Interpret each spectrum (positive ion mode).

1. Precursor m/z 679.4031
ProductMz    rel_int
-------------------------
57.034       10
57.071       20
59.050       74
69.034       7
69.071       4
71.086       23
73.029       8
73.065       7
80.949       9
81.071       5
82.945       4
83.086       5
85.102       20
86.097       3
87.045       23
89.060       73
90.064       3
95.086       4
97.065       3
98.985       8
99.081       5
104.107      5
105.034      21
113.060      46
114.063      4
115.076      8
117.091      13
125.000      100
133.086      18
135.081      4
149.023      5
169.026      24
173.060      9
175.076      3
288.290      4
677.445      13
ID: Small ions: 117.091 C6H13O2+, 115.076 C6H11O2+, 113.060 C6H9O2+, 104.107 C5H14NO+, 89.060 C4H9O2+, 87.045 C4H7O2+, 85.102 C6H13+, 83.086 C6H11+, 73.065 C4H9O+, 73.029 C3H5O2+, 71.086 C5H11+, 69.034 C4H5O+, 59.050 C3H7O+, 57.071 C4H9+. Formula: undetermined. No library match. RT = 25.7 min

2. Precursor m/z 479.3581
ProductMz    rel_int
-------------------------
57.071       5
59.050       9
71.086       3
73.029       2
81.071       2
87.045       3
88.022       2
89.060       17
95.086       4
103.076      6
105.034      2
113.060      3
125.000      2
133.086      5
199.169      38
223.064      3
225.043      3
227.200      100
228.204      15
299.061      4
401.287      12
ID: Small ions: 103.076 C5H11O2+, 89.060 C4H9O2+, 59.050 C3H7O+. Formula: undetermined. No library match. RT = 25.7 min

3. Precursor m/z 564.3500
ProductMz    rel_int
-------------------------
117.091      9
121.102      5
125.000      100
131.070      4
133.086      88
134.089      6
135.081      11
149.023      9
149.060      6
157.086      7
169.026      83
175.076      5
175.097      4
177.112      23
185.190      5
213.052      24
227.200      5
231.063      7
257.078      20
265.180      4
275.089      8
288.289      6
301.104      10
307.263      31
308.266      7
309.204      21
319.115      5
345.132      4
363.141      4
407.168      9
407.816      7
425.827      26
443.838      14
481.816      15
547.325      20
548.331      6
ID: Small ions: 135.081 C9H11O+, 117.091 C6H13O2+. Formula: undetermined. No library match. RT = 25.7 min

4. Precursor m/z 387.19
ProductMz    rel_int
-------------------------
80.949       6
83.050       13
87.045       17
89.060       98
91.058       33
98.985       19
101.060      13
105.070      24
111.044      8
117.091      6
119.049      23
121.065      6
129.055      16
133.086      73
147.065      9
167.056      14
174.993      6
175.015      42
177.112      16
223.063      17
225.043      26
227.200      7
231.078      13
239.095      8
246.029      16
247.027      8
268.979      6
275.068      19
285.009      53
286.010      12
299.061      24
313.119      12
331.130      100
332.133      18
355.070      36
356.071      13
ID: Small ions: 121.065 C8H9O+, 117.091 C6H13O2+, 111.044 C6H7O2+, 105.070 C8H9+, 101.060 C5H9O2+, 89.060 C4H9O2+, 87.045 C4H7O2+, 83.050 C5H7O+. Formula: undetermined. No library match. RT = 25.7 min

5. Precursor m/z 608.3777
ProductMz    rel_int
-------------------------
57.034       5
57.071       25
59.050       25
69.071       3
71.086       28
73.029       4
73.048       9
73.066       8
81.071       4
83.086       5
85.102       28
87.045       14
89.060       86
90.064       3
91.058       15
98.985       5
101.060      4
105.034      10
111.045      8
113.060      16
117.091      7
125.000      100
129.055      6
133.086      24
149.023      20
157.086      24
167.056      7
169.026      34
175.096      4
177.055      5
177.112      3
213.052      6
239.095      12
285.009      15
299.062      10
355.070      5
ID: Small ions: 129.055 C6H9O3+, 117.091 C6H13O2+, 113.060 C6H9O2+, 111.045 C6H7O2+, 89.060 C4H9O2+, 87.045 C4H7O2+, 85.102 C6H13+, 73.066 C4H9O+, 71.086 C5H11+, 59.050 C3H7O+, 57.071 C4H9+. Formula: undetermined. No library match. RT = 25.7 min

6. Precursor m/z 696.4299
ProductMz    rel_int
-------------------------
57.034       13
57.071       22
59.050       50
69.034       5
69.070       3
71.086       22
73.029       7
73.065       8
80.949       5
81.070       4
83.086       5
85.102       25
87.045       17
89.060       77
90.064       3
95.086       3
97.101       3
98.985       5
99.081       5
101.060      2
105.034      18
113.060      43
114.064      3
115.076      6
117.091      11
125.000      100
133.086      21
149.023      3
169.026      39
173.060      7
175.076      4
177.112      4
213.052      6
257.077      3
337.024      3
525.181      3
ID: Small ions: 117.091 C6H13O2+, 115.076 C6H11O2+, 113.060 C6H9O2+, 89.060 C4H9O2+, 87.045 C4H7O2+, 85.102 C6H13+, 83.086 C6H11+, 73.065 C4H9O+, 73.029 C3H5O2+, 71.086 C5H11+, 69.034 C4H5O+, 59.050 C3H7O+. Formula: undetermined. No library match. RT = 25.7 min

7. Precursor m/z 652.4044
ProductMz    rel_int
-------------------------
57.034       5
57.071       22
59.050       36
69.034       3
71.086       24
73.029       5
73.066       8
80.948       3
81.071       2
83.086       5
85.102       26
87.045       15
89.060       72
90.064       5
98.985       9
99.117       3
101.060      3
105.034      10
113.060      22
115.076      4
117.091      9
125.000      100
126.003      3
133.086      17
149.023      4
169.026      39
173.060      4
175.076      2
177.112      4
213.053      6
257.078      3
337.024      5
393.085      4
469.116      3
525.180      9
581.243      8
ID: Small ions: 117.091 C6H13O2+, 113.060 C6H9O2+, 89.060 C4H9O2+, 87.045 C4H7O2+, 85.102 C6H13+, 73.066 C4H9O+, 71.086 C5H11+, 59.050 C3H7O+. Formula: undetermined. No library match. RT = 25.8 min

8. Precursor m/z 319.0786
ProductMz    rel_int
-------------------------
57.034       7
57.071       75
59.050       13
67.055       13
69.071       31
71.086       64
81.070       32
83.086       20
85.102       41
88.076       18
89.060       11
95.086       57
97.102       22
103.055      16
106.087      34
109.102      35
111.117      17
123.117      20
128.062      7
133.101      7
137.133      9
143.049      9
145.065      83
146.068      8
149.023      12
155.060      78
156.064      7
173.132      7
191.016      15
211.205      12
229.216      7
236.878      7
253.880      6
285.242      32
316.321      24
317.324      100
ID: Small ions: 111.117 C8H15+, 109.102 C8H13+, 106.087 C4H12NO2+, 103.055 C8H7+, 97.102 C7H13+, 95.086 C7H11+, 89.060 C4H9O2+, 88.076 C4H10NO+, 85.102 C6H13+, 83.086 C6H11+, 81.070 C6H9+, 71.086 C5H11+, 69.071 C5H9+, 67.055 C5H7+, 59.050 C3H7O+. Formula: undetermined. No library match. RT = 25.7 min

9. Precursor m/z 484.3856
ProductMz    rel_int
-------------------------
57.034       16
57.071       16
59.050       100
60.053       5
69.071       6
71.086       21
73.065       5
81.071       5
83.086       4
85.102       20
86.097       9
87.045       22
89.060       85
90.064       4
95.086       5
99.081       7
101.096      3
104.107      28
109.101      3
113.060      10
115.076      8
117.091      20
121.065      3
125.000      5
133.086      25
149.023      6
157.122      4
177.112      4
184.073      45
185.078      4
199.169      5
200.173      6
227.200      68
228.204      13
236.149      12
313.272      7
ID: Small ions: 117.091 C6H13O2+, 115.076 C6H11O2+, 113.060 C6H9O2+, 104.107 C5H14NO+, 99.081 C6H11O+, 89.060 C4H9O2+, 87.045 C4H7O2+, 86.097 C5H12N+, 85.102 C6H13+, 81.071 C6H9+, 73.065 C4H9O+, 71.086 C5H11+, 69.071 C5H9+, 59.050 C3H7O+, 57.071 C4H9+, 57.034 C3H5O+. Formula: undetermined. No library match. RT = 25.7 min

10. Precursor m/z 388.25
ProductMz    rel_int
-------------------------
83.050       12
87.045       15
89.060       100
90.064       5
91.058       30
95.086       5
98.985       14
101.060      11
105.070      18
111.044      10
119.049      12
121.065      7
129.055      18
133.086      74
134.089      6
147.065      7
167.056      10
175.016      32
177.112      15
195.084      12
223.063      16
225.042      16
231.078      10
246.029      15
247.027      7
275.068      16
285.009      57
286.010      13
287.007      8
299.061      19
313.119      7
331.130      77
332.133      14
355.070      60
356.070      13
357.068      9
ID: Small ions: 121.065 C8H9O+, 111.044 C6H7O2+, 105.070 C8H9+, 101.060 C5H9O2+, 95.086 C7H11+, 89.060 C4H9O2+, 87.045 C4H7O2+, 83.050 C5H7O+. Formula: undetermined. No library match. RT = 25.8 min

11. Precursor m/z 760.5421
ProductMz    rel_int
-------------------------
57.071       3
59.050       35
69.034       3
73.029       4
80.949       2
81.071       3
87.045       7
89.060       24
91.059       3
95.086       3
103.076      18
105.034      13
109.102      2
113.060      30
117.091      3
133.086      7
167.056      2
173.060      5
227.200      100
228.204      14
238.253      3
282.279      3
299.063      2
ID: Small ions: 113.060 C6H9O2+, 103.076 C5H11O2+, 89.060 C4H9O2+, 87.045 C4H7O2+, 59.050 C3H7O+. Formula: undetermined. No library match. RT = 25.8 min

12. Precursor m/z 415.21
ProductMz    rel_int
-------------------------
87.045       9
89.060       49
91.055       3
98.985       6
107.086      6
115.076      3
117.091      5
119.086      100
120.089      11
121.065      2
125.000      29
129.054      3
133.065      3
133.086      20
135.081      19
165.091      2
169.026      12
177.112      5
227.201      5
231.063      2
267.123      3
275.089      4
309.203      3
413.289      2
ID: Small ions: 119.086 C9H11+, 107.086 C8H11+, 89.060 C4H9O2+, 87.045 C4H7O2+. Formula: undetermined. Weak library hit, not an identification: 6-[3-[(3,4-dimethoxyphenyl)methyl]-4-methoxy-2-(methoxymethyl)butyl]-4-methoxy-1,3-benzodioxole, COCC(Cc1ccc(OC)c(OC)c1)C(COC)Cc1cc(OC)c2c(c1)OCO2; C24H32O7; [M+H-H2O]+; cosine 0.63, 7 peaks. RT = 25.7 min

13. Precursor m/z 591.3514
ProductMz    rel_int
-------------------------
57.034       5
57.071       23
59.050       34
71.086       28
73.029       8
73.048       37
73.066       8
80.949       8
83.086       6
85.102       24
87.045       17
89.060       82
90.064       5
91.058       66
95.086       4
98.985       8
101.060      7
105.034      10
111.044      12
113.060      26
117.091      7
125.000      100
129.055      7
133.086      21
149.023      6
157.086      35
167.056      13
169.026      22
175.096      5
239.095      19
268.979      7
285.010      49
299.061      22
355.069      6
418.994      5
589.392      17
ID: Small ions: 129.055 C6H9O3+, 117.091 C6H13O2+, 113.060 C6H9O2+, 111.044 C6H7O2+, 101.060 C5H9O2+, 89.060 C4H9O2+, 87.045 C4H7O2+, 85.102 C6H13+, 83.086 C6H11+, 73.066 C4H9O+, 73.029 C3H5O2+, 71.086 C5H11+, 59.050 C3H7O+. Formula: undetermined. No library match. RT = 25.7 min

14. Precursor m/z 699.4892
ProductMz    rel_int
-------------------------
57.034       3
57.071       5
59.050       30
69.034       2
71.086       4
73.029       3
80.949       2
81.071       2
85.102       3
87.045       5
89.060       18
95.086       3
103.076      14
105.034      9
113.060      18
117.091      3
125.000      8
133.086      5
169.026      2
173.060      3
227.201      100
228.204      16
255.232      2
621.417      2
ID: Small ions: 113.060 C6H9O2+, 103.076 C5H11O2+, 89.060 C4H9O2+, 87.045 C4H7O2+, 59.050 C3H7O+. Formula: undetermined. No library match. RT = 25.7 min

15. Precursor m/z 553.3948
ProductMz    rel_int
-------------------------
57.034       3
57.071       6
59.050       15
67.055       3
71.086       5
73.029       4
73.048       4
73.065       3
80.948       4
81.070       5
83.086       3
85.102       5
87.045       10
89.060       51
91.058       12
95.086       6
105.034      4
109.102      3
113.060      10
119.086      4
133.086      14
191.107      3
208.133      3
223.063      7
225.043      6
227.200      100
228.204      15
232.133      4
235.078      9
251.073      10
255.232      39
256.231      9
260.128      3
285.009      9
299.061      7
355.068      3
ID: Small ions: 113.060 C6H9O2+, 95.086 C7H11+, 89.060 C4H9O2+, 87.045 C4H7O2+, 81.070 C6H9+, 71.086 C5H11+, 59.050 C3H7O+, 57.071 C4H9+. Formula: undetermined. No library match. RT = 25.7 min

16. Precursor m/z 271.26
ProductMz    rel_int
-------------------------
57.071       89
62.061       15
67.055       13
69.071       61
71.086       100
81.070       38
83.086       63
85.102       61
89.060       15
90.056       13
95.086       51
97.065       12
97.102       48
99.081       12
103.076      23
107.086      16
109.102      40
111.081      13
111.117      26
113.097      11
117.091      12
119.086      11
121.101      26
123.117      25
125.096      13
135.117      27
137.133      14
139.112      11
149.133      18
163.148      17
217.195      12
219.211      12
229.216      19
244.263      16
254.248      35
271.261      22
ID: Small ions: 71.086 C5H11+, 69.071 C5H9+, 67.055 C5H7+, 62.061 C2H8NO+, 57.071 C4H9+. Formula: undetermined. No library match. RT = 25.7 min

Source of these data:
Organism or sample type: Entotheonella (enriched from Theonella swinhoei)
Instrument: Q Exactive
Data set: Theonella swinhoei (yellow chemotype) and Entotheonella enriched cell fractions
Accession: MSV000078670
